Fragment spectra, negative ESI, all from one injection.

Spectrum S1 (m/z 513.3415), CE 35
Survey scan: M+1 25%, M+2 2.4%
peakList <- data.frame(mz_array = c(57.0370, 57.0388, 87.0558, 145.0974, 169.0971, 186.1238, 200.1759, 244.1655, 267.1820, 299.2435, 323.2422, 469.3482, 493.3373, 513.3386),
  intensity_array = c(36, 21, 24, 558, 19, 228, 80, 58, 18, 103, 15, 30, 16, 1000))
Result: Formula: undetermined. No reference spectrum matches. Observed at 300 s.

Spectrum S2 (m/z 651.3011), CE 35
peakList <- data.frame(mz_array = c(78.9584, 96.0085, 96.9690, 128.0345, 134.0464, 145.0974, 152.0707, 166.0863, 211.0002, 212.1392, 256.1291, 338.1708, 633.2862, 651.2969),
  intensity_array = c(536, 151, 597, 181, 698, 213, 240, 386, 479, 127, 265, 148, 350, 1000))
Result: Precursor loses H2O to 633.2862. Formula: undetermined. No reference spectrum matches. The spectrum may be mixed. Observed at 297 s.

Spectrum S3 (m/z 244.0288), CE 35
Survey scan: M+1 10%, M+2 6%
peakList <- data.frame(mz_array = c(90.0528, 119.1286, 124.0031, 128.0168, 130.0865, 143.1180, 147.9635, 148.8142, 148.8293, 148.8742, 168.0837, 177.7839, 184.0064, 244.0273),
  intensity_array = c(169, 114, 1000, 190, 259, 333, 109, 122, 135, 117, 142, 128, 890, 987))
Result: Ion formula probably C9H10NO5S-. Estimated probability 0.55. Observed at 298 s.
Peak formulas, by exact mass: 128.0168 C5H6NOS-; 184.0064 C7H6NO3S- loss of C2H4O2; 244.0273 precursor

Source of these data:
Sample origin: Homo sapiens
Mass spectrometer: Thermo Fusion Tribrid Orbitrap
Treatment: before FMT-AID
Material: colon biopsy
Clinical group: ulcerative colitis
Sample: chromatography: Reversed phase; ACQUITY UPLC CSH C18 (100 x 1 mm, 1.7 um); factor: Pre-FMT; sample source: Biopsy
Project: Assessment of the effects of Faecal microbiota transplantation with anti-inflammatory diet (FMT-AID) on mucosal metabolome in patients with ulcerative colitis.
